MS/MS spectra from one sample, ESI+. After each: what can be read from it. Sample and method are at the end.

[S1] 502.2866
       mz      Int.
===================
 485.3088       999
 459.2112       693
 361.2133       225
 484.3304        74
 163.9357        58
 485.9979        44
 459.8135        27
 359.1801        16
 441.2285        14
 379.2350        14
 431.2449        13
Ion formula C23H46NNaO7P+; adduct and structure open. A better scan would help confirm this. Some main peaks are unassigned, so the spectrum may be mixed. Retention 18.4 min.

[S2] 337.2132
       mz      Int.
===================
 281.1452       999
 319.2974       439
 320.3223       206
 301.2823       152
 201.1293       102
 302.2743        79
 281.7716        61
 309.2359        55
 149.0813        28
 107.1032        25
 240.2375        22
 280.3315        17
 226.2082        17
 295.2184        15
Ion formula probably C23H29O2+. This ion alone may not settle the call. Some main peaks are unassigned, so the spectrum may be mixed. Retention 17.9 min.

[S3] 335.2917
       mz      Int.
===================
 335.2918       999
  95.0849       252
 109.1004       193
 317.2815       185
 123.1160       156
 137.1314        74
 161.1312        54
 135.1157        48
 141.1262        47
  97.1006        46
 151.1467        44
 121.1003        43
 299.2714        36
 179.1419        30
Losses from the precursor: H2O to 317.2815, 2 H2O to 299.2714. Likely formula C22H38O2 ([M+H]+, ion C22H39O2+). Class: Fatty Acyls. Confidence 0.85. Retention 18.8 min.

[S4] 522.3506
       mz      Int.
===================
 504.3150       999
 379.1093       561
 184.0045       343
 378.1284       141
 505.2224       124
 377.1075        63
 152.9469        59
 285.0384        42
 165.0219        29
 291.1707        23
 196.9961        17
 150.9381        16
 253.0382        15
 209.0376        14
Ion formula C26H53NO7P+; adduct and structure open. A better scan would help confirm this. Some main peaks are unassigned, so the spectrum may be mixed. Retention 18.6 min.

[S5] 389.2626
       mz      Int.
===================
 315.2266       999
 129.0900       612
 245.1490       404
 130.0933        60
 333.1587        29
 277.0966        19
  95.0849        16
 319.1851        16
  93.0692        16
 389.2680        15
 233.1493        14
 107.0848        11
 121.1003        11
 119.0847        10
Small ions: 129.0900 C7H13O2+. Candidate ion formulas, none certain: C22H38NaO4+ (score 0.18, explains 86%). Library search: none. Retention 18.2 min.

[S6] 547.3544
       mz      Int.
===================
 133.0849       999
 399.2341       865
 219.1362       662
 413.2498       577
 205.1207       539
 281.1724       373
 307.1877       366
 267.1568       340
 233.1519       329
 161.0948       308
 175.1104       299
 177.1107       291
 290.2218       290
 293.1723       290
Small ions: 133.0849 C6H13O3+. Often a marker: 133.0849 (polyethylene glycol unit); isomers are possible. Candidate ion formulas, none certain: C27H51N2O9+ (score 0.46, explains 95%). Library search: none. Retention 18.1 min.

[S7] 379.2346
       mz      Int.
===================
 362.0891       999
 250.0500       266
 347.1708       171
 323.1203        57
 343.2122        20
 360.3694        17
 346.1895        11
Ion formula probably C24H31N2O2+. A better scan would help confirm this. Some main peaks are unassigned, so the spectrum may be mixed. Retention 18.4 min.

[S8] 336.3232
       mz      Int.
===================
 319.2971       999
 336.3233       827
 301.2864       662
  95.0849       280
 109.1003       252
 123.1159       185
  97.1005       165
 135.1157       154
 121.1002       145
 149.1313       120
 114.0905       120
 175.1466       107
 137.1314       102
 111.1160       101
Losses from the precursor: NH3 to 319.2971, H2O + NH3 to 301.2864. A weak lead: FA 22:2 amide, C22H41NO, [M+H]+. Confidence 0.81. Retention 18.3 min.

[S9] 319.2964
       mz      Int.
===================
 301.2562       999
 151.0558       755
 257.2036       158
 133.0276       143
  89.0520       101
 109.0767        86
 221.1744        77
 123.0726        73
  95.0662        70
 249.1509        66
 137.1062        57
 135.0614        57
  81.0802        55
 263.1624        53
Ion formula C22H39O+; adduct and structure open. A better scan would help confirm this. Some main peaks are unassigned, so the spectrum may be mixed. Retention 18.5 min.

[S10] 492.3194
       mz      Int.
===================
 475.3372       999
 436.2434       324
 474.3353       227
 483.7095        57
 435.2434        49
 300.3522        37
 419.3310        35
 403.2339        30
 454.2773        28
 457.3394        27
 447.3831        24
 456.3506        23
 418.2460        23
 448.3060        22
Ion formula probably C28H47NO4P+. This ion alone may not settle the call. Some main peaks are unassigned, so the spectrum may be mixed. Retention 18.4 min.

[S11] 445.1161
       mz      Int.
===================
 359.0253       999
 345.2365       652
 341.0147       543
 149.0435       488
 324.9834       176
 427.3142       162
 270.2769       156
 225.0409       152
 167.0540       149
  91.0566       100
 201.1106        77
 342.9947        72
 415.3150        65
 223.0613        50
Reads as siloxane background ion. Confidence 0.95. Retention 18.3 min.

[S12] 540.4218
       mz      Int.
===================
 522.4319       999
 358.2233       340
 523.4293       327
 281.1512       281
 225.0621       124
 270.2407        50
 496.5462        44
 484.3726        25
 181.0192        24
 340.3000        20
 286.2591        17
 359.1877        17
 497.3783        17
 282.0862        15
Ion formula probably C31H58NO6+. A better scan would help confirm this. Retention 18.5 min.

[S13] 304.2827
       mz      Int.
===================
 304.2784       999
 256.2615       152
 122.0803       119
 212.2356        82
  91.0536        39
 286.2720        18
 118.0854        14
Losses from the precursor: H2O to 286.2720. Small ions: 122.0803 C4H12NO3+, 118.0854 C5H12NO2+, 91.0536 C7H7+. Often a marker: 91.0536 (benzyl or tropylium); isomers are possible. Candidate ion formulas, none certain: C17H38NO3+ (score 0.85, explains 100%). If right, neutral C17H37NO3, [M+H]+. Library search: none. Retention 18.1 min.

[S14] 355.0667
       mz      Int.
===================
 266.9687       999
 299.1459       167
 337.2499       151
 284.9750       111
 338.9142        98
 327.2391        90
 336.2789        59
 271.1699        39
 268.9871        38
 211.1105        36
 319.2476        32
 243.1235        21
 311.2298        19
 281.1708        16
Reads as siloxane background ion. A better scan would help confirm this. Confidence 0.93. Retention 18.3 min.

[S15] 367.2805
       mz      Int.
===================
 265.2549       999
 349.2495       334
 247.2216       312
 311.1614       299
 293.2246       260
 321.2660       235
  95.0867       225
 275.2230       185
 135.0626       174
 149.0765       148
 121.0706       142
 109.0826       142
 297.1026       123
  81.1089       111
Ion formula probably C22H39O4+. A better scan would help confirm this. Retention 18.7 min.

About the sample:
Sample origin: Homo sapiens
Acquired on: LTQ Orbitrap Velos
Preparation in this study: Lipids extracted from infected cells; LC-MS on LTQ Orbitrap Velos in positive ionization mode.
Time: 36 h post-infection
Strain: 2B4
Dose: MOI 5
Treatment: icSARS-CoV infection
Method: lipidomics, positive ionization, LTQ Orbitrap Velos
Material: cells
Study: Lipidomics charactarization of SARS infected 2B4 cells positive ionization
